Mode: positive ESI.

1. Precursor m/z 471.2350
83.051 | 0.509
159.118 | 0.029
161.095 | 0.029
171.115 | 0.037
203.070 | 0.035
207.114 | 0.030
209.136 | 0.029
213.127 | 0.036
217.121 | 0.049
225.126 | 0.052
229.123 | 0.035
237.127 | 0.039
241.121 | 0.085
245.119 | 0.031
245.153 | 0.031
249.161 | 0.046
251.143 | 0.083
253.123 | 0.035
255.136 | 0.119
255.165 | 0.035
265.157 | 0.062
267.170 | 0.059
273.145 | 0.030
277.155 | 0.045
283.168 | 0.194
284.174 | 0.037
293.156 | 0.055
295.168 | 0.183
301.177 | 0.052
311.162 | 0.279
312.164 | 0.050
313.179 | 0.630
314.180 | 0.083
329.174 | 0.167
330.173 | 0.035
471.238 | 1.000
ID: Ion formula probably C27H35O7+. Confidence 0.72. RT 4.1 min.

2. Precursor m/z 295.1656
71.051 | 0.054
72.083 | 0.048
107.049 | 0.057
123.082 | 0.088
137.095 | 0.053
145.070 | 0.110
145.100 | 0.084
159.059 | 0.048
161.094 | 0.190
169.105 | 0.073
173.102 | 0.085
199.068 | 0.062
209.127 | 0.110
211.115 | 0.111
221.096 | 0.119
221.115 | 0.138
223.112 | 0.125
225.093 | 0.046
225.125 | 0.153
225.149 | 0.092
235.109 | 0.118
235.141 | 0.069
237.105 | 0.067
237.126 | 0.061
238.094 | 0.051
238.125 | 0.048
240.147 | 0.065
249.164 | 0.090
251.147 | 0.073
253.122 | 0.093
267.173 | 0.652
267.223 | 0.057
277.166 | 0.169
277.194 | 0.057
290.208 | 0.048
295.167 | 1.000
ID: Ion formula probably C20H23O2+. This scan alone may not settle the call. Confidence 0.87. RT 4.1 min.

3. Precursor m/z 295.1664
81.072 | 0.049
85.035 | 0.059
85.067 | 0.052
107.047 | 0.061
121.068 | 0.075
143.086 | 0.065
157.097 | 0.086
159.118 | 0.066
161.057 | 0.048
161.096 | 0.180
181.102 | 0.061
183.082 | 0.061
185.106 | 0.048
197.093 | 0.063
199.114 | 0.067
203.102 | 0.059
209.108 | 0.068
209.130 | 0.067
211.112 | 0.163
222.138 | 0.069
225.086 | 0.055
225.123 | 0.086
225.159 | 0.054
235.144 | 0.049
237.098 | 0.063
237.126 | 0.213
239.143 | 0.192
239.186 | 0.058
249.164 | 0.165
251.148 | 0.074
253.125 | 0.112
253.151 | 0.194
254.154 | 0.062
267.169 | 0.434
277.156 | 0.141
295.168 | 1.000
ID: Composition C20H23O2+; not identified further. This scan alone may not settle the call. RT 4.1 min.

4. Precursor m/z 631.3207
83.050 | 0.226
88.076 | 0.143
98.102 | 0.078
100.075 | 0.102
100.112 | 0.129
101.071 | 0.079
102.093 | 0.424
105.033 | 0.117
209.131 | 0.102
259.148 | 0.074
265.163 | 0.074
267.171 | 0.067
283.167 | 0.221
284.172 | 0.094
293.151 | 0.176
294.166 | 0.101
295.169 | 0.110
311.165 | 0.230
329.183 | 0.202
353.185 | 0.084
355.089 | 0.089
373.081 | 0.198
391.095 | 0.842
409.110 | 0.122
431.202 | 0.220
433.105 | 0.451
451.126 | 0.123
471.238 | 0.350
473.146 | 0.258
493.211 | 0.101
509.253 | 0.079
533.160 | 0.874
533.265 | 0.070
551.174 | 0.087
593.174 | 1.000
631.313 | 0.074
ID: Ion formula probably C33H47N2O10+. Another ion of the same compound would help confirm this. Confidence 0.60. RT 4.1 min.

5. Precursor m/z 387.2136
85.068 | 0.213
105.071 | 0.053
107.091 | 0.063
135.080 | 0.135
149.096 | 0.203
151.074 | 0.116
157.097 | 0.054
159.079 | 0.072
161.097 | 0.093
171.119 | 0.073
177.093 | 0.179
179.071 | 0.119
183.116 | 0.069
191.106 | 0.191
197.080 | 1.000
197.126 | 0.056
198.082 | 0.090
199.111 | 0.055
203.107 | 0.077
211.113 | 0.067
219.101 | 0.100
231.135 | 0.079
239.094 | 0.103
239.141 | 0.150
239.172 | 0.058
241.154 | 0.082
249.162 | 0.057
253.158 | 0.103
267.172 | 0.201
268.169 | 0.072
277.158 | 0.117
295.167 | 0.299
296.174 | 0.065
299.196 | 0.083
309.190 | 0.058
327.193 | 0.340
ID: Ion formula probably C21H32NaO5+. Another ion of the same compound would help confirm this. Confidence 0.66. RT 4.1 min.

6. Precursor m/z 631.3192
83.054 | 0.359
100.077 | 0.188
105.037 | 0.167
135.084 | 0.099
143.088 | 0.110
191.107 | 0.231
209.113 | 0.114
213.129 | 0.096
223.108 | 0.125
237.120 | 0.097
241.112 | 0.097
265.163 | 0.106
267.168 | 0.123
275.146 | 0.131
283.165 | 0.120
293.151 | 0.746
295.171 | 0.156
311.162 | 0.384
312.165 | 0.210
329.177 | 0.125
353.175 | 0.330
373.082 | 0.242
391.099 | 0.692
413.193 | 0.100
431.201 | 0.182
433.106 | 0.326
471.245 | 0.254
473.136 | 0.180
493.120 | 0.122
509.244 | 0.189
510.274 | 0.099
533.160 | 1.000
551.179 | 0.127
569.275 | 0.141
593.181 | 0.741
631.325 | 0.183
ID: No confident match or formula. RT 4.1 min.

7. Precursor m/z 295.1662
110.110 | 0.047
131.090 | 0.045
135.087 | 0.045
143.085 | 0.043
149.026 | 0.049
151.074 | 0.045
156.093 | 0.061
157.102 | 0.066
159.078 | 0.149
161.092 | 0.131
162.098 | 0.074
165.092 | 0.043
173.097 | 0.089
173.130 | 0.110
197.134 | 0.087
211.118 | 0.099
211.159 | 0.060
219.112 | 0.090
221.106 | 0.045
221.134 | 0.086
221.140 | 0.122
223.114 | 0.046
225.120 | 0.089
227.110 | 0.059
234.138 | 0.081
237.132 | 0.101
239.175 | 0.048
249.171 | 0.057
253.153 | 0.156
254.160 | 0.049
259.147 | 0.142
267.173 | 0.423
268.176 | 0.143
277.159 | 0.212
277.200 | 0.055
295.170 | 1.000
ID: Ion formula probably C20H23O2+. This scan alone may not settle the call. Confidence 0.73. RT 4.1 min.

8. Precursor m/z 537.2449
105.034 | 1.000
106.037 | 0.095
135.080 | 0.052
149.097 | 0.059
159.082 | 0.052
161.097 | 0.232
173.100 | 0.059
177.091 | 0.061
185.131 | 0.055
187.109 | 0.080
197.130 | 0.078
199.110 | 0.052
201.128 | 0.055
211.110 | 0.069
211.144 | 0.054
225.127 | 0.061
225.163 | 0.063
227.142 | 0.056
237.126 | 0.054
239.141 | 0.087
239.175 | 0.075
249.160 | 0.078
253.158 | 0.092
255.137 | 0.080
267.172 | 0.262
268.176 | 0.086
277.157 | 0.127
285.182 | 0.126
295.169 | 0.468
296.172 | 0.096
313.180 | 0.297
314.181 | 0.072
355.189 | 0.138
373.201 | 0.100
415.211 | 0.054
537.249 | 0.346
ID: Ion formula probably C29H38NaO8+. Another ion of the same compound would help confirm this. Confidence 0.77. RT 4.2 min.

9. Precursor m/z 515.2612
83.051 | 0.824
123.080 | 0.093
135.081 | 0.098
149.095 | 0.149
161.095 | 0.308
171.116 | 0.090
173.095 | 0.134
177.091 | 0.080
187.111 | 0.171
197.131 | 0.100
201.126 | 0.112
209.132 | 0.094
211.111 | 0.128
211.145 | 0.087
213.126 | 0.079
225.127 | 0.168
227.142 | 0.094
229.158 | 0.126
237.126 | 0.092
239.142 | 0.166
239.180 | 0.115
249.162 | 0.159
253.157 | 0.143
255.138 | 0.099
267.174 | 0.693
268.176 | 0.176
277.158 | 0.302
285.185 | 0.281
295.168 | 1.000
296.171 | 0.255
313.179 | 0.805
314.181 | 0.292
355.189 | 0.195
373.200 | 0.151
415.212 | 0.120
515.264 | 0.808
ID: Fragment formulas: 313.179 C20H25O3+, 295.168 C20H23O2+, 267.174 C19H23O+. Ion formula probably C29H39O8+. Confidence 0.80. RT 4.2 min.

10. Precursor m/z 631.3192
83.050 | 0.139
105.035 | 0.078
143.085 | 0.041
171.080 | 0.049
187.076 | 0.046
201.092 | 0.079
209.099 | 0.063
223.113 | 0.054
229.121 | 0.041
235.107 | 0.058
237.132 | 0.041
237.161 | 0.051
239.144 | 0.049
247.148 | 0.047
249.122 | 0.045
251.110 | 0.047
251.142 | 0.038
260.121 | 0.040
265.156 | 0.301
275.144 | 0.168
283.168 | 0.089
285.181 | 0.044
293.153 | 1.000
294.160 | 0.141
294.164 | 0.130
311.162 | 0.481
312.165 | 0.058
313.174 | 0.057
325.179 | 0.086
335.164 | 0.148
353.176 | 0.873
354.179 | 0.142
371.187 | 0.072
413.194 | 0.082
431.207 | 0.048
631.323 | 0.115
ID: Ion formula probably C33H47N2O10+. Another ion of the same compound would help confirm this. Confidence 0.69. RT 4.2 min.

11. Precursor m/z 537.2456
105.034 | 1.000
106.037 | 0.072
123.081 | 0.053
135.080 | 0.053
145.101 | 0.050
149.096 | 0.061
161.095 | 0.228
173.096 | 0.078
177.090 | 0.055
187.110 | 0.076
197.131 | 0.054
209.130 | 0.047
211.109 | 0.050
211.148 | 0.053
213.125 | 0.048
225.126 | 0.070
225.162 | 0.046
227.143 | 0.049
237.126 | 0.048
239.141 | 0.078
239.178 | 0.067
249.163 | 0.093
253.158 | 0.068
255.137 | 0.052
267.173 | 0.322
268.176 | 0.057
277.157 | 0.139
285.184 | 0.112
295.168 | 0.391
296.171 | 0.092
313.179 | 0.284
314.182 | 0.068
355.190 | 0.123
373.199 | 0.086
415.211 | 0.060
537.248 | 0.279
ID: Ion formula probably C29H38NaO8+. Another ion of the same compound would help confirm this. Confidence 0.79. RT 4.2 min.

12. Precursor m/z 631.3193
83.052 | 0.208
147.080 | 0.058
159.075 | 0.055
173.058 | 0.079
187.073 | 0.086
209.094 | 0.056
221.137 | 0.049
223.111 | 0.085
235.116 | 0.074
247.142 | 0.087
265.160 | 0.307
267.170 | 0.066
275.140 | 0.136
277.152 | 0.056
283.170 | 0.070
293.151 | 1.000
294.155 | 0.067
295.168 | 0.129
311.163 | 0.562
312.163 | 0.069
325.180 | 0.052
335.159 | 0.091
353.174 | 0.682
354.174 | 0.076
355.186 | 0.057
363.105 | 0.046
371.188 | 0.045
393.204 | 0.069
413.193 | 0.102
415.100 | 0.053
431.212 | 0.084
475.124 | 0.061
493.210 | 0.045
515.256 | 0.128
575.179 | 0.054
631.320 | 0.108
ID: Ion formula probably C33H47N2O10+. Another ion of the same compound would help confirm this. Confidence 0.80. RT 4.2 min.

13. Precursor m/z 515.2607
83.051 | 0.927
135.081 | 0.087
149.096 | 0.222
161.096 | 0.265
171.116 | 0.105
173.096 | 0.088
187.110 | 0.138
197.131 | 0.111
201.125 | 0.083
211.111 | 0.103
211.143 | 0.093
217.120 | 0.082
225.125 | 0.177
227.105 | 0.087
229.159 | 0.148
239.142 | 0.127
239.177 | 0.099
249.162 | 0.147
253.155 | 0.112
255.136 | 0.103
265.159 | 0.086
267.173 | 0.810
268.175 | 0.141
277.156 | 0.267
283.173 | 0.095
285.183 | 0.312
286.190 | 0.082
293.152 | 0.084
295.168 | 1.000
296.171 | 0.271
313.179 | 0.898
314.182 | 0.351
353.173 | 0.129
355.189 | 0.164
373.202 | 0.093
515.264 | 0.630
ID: Main product ions: 313.179 C20H25O3+, 295.168 C20H23O2+, 285.183 C19H25O2+, 277.156 C20H21O+, 267.173 C19H23O+, 161.096 C11H13O+. Ion formula probably C29H39O8+. Likely class: Prenol lipids. Confidence 0.80. RT 4.2 min.

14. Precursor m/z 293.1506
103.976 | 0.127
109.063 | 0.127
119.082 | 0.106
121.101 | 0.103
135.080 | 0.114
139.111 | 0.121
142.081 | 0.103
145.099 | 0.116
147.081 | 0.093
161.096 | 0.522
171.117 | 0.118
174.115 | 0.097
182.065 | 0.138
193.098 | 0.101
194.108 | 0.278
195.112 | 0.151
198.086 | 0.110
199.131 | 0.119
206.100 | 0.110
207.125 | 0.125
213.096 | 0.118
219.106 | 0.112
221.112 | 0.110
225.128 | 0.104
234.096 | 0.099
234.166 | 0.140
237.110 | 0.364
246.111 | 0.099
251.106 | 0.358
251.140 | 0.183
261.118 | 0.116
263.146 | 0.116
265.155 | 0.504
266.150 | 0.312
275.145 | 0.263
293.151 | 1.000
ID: Ranked ion formulas (unconfirmed): C15H21N2O4+ (score 0.11, explains 55%). Mass differences fit CO to 265.155, C2H2O to 251.140. RT 4.2 min.

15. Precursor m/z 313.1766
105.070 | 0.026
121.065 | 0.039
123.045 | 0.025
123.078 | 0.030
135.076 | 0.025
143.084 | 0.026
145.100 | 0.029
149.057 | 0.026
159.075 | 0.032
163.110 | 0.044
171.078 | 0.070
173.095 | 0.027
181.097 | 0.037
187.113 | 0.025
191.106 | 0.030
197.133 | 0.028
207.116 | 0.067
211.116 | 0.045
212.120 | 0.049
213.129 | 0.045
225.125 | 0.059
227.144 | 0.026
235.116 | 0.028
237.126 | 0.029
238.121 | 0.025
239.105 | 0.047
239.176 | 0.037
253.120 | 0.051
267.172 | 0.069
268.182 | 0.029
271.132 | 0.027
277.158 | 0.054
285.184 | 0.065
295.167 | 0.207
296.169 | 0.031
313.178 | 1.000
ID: Composition C20H25O3+; not identified further. This scan alone may not settle the call. Confidence 0.92. RT 4.2 min.

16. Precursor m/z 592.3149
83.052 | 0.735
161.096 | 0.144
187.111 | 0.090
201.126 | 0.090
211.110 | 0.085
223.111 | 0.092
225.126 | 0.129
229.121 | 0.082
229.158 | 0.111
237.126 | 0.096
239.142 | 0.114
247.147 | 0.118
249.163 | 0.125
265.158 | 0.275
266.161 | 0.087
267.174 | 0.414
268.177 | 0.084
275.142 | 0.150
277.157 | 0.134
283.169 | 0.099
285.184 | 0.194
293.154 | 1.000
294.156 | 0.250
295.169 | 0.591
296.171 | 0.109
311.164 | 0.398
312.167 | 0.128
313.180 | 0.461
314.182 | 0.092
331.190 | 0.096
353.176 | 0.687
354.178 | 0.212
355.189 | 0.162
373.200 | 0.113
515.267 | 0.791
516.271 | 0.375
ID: Ion C31H46NO10+, likely [M+NH4]+ of C31H42O10; structure open. This scan alone may not settle the call. Confidence 0.87. RT 4.3 min.

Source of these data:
Source given for the study: eudicotyledons
MS platform: Maxis II q-TOF
Study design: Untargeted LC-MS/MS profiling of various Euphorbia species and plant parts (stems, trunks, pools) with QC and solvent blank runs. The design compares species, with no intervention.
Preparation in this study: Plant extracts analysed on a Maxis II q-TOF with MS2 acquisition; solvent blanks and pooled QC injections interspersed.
Data set: Various plant parts
Repository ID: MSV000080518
